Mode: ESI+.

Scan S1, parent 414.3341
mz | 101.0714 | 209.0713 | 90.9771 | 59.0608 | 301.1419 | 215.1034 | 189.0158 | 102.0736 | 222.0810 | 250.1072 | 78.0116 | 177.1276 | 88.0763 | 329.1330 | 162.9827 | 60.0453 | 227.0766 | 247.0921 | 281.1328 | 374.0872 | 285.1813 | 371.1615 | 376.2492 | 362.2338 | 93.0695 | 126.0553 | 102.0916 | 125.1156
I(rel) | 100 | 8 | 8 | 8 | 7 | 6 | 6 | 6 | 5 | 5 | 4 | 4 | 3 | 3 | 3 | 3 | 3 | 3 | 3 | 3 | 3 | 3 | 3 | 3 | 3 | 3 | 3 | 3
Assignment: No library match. Formula: undetermined. Fragments with one fitting formula: 101.0714 C4H9N2O+, 59.0608 C2H7N2+. Observed at 37.3 min.

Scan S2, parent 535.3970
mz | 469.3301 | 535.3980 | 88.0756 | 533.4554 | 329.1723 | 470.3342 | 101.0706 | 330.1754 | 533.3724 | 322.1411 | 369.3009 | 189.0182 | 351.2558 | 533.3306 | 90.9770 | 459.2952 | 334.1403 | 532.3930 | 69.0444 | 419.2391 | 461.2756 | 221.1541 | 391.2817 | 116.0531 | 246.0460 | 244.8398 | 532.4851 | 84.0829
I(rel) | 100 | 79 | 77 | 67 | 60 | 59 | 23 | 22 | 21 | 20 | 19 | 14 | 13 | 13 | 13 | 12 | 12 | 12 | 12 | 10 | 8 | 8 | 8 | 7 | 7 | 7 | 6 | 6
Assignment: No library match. Formula: undetermined. Fragments with one fitting formula: 101.0706 C4H9N2O+, 88.0756 C4H10NO+, 69.0444 C3H5N2+. Observed at 37.3 min.

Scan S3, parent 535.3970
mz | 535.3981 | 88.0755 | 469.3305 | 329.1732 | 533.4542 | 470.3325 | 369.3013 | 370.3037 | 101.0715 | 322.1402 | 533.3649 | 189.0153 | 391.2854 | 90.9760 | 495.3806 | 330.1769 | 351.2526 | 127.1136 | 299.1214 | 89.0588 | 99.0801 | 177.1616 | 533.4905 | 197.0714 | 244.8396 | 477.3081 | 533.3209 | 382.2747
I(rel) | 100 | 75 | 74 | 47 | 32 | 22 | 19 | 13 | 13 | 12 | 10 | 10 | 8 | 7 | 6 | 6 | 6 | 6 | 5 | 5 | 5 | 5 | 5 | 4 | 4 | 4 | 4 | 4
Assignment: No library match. Formula: undetermined. Fragments with one fitting formula: 101.0715 C4H9N2O+, 88.0755 C4H10NO+. Observed at 37.3 min.

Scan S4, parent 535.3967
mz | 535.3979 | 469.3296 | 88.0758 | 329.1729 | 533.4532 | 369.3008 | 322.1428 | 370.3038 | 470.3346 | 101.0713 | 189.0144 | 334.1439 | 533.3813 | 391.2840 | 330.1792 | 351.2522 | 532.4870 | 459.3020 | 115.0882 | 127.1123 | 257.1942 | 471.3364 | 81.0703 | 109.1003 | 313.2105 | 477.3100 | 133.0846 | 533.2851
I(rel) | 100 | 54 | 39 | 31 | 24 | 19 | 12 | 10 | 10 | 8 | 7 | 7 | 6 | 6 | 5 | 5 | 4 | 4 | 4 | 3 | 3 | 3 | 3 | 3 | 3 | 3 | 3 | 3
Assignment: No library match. Formula: undetermined. Fragments with one fitting formula: 127.1123 C8H15O+, 101.0713 C4H9N2O+, 88.0758 C4H10NO+, 81.0703 C6H9+. Observed at 37.3 min.

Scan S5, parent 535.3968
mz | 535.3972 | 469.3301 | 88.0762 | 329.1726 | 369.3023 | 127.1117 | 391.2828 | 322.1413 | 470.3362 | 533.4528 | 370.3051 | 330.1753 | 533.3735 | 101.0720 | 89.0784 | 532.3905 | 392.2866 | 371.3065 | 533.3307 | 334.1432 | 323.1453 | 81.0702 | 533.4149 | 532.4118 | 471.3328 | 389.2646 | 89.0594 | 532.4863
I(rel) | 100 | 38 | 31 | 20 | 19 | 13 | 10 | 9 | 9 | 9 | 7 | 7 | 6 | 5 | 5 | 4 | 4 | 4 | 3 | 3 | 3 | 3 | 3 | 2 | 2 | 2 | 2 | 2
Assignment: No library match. Formula: undetermined. Fragments with one fitting formula: 127.1117 C8H15O+, 89.0594 C4H9O2+, 88.0762 C4H10NO+, 81.0702 C6H9+. Observed at 37.3 min.

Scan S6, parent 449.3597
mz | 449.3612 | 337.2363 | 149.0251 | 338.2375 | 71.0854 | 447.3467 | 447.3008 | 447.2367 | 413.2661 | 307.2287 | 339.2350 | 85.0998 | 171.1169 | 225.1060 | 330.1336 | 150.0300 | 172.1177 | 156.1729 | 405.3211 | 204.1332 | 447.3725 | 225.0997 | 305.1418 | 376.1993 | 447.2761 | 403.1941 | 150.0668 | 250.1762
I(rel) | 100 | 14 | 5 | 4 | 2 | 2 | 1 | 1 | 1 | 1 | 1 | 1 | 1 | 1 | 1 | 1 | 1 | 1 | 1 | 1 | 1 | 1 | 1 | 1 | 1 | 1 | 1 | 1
ion | C26H50NaO4+ (precursor) | C18H34NaO4+ | - | - | C5H11+ | - | - | - | - | - | - | - | C13H15+ | - | - | - | - | - | - | - | - | - | - | - | - | - | - | -
Assignment: Likely formula C26H50O4 ([M+Na]+, ion C26H50NaO4+). Class: Fatty Acyls. A better scan would help confirm this. Observed at 37.4 min.
Chance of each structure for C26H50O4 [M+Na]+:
- Dioctyl sebacate, CCCCCCCCOC(=O)CCCCCCCCC(=O)OCCCCCCCC: 31%
- bis (2ethylhexyl) sebacate, CCCCC(CC)COC(=O)CCCCCCCCC(=O)OCC(CC)CCCC: 12%
- bis(6-methylheptyl) decanedioate, CC(C)CCCCCOC(=O)CCCCCCCCC(=O)OCCCCCC(C)C: 4%
- dioctan-2-yl decanedioate, CCCCCCC(C)OC(=O)CCCCCCCCC(=O)OC(C)CCCCCC: 3%
- not listed: 50%

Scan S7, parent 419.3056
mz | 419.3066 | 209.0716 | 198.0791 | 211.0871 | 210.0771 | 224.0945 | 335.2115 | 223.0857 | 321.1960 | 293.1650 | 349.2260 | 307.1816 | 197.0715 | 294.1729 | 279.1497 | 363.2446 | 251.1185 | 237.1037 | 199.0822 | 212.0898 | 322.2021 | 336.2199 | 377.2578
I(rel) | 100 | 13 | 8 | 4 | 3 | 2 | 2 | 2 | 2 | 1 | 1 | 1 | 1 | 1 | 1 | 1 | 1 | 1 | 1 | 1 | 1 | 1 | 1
ion | C28H39N2O+ (precursor) | C13H9N2O+ | C12H10N2O+• | C13H11N2O+ | - | C14H12N2O+• | C22H27N2O+ | - | C21H25N2O+ | C19H21N2O+ | - | C20H23N2O+ | C12H9N2O+ | - | C18H19N2O+ | C24H31N2O+ | C16H15N2O+ | C15H13N2O+ | - | - | - | - | -
Assignment: Best ion formula, uncertain: C28H39N2O+. Observed at 37.4 min.

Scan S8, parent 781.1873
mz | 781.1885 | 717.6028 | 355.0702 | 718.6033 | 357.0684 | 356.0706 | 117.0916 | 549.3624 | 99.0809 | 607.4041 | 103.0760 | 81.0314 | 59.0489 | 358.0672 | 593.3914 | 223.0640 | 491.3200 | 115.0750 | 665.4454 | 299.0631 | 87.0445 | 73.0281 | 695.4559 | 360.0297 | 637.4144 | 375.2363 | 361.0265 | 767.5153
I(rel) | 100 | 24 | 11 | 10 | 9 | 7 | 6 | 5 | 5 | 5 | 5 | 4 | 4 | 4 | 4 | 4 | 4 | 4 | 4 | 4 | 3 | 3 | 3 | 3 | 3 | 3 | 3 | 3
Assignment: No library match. Formula: undetermined. Fragments with one fitting formula: 117.0916 C6H13O2+, 103.0760 C5H11O2+, 99.0809 C6H11O+, 87.0445 C4H7O2+, 73.0281 C3H5O2+, 59.0489 C3H7O+. Observed at 37.4 min.

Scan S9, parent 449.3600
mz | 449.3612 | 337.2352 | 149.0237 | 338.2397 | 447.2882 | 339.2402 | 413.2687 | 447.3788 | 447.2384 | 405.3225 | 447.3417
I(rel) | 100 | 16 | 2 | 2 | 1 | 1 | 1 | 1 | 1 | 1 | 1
ion | C26H50NaO4+ (precursor) | C18H34NaO4+ | - | - | - | - | - | - | - | - | -
Assignment: Likely formula C26H50O4 ([M+Na]+, ion C26H50NaO4+). Class: Fatty Acyls. A better scan would help confirm this. Observed at 37.4 min.
Chance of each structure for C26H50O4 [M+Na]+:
- Dioctyl sebacate, CCCCCCCCOC(=O)CCCCCCCCC(=O)OCCCCCCCC: 30%
- bis (2ethylhexyl) sebacate, CCCCC(CC)COC(=O)CCCCCCCCC(=O)OCC(CC)CCCC: 18%
- bis(6-methylheptyl) decanedioate, CC(C)CCCCCOC(=O)CCCCCCCCC(=O)OCCCCCC(C)C: 6%
- dioctan-2-yl decanedioate, CCCCCCC(C)OC(=O)CCCCCCCCC(=O)OC(C)CCCCCC: 4%
- not listed: 42%

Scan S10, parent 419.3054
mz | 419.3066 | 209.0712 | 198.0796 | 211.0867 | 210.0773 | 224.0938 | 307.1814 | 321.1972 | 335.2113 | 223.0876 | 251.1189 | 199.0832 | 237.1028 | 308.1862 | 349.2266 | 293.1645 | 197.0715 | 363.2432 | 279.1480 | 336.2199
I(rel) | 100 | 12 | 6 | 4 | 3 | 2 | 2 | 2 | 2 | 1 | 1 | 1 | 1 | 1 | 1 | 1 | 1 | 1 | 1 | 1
ion | C28H39N2O+ (precursor) | C13H9N2O+ | C12H10N2O+• | C13H11N2O+ | - | - | C20H23N2O+ | C21H25N2O+ | C22H27N2O+ | C14H11N2O+ | C16H15N2O+ | - | C15H13N2O+ | - | - | C19H21N2O+ | C12H9N2O+ | C24H31N2O+ | - | -
Assignment: Best ion formula, uncertain: C28H39N2O+. Observed at 37.5 min.

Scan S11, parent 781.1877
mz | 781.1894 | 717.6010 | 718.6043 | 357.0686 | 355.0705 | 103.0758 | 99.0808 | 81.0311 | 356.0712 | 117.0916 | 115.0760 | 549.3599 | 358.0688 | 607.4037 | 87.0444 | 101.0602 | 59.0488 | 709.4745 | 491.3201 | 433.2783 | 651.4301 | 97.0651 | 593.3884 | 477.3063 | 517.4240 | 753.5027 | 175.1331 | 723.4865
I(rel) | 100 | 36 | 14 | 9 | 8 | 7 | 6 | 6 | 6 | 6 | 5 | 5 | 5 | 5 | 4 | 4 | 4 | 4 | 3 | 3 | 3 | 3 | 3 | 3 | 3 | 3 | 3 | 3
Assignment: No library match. Formula: undetermined. Fragments with one fitting formula: 117.0916 C6H13O2+, 115.0760 C6H11O2+, 103.0758 C5H11O2+, 101.0602 C5H9O2+, 99.0808 C6H11O+, 97.0651 C6H9O+, 87.0444 C4H7O2+, 59.0488 C3H7O+. Observed at 37.5 min.

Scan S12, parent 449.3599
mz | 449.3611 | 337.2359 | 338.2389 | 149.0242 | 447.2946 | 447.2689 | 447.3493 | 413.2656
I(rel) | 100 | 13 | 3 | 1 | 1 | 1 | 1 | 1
ion | C26H50NaO4+ (precursor) | C18H34NaO4+ | - | - | - | - | - | -
Assignment: Likely formula C26H50O4 ([M+Na]+, ion C26H50NaO4+). Class: Fatty Acyls. A better scan would help confirm this. Observed at 37.5 min.
Chance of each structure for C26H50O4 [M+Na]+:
- Dioctyl sebacate, CCCCCCCCOC(=O)CCCCCCCCC(=O)OCCCCCCCC: 30%
- bis (2ethylhexyl) sebacate, CCCCC(CC)COC(=O)CCCCCCCCC(=O)OCC(CC)CCCC: 18%
- bis(6-methylheptyl) decanedioate, CC(C)CCCCCOC(=O)CCCCCCCCC(=O)OCCCCCC(C)C: 6%
- dioctan-2-yl decanedioate, CCCCCCC(C)OC(=O)CCCCCCCCC(=O)OC(C)CCCCCC: 4%
- not listed: 42%

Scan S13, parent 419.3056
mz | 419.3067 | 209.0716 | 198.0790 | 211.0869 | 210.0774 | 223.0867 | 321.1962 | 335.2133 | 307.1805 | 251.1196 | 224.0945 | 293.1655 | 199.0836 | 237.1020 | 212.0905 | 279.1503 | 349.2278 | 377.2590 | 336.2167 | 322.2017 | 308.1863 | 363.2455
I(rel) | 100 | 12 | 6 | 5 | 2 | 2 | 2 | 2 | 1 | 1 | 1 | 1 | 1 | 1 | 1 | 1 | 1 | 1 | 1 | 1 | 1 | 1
ion | C28H39N2O+ (precursor) | C13H9N2O+ | C12H10N2O+• | C13H11N2O+ | - | C14H11N2O+ | C21H25N2O+ | C22H27N2O+ | C20H23N2O+ | - | - | C19H21N2O+ | - | C15H13N2O+ | - | C18H19N2O+ | C23H29N2O+ | C25H33N2O+ | - | - | - | -
Assignment: Best ion formula, uncertain: C28H39N2O+. Observed at 37.5 min.

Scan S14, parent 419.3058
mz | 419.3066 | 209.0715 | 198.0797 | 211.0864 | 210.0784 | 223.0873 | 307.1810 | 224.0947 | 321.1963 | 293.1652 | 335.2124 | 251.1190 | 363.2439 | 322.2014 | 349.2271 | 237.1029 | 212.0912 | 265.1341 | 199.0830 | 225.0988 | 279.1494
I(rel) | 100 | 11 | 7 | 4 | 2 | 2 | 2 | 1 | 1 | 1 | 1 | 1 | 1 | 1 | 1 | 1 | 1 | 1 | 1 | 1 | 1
ion | C28H39N2O+ (precursor) | C13H9N2O+ | C12H10N2O+• | C13H11N2O+ | C13H10N2O+• | C14H11N2O+ | C20H23N2O+ | C14H12N2O+• | C21H25N2O+ | C19H21N2O+ | C22H27N2O+ | C16H15N2O+ | C24H31N2O+ | - | C23H29N2O+ | C15H13N2O+ | - | C17H17N2O+ | - | - | C18H19N2O+
Assignment: Best ion formula, uncertain: C28H39N2O+. Observed at 37.5 min.

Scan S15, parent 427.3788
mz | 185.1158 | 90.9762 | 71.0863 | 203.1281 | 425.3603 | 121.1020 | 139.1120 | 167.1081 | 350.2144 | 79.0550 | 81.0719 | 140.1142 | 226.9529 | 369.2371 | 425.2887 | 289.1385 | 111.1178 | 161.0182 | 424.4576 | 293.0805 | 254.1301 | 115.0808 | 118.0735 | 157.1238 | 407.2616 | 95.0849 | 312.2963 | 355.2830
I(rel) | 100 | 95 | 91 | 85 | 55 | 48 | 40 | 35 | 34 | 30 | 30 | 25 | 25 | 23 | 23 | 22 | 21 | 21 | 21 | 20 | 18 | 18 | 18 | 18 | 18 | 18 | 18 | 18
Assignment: Composition C26H51O4+; not identified further. A better scan would help confirm this. Observed at 37.5 min.

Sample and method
Species: Pseudomonas aurantiaca
MS platform: maXis
Preparation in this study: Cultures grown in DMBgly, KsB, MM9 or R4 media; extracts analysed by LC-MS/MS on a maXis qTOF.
Sample metadata: medium: KsB; strain: PB-St2
Dataset: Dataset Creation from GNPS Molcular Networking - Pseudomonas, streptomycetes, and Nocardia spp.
